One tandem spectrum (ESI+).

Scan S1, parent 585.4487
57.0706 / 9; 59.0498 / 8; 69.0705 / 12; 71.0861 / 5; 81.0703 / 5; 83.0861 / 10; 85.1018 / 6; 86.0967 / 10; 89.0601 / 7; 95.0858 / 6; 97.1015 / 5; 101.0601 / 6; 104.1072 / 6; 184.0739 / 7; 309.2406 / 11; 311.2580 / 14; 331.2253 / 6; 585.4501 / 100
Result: Low-mass fragments fit 104.1072 C5H14NO+, 101.0601 C5H9O2+, 97.1015 C7H13+, 95.0858 C7H11+, 89.0601 C4H9O2+, 86.0967 C5H12N+, 85.1018 C6H13+, 83.0861 C6H11+, 81.0703 C6H9+, 71.0861 C5H11+, 69.0705 C5H9+, 59.0498 C3H7O+, 57.0706 C4H9+. Possible markers: 104.1072 (choline), 89.0601 (polyethylene glycol unit). Retention 3837 s.

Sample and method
Species: Bathymodiolus childressi
Acquired on: Q Exactive
Preparation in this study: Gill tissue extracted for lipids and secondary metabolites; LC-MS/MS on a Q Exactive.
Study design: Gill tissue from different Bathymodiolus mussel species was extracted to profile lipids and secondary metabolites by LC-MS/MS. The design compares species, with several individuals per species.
Material: gill tissue
Study: Bathymodiolus comp
Tags: metabolomics
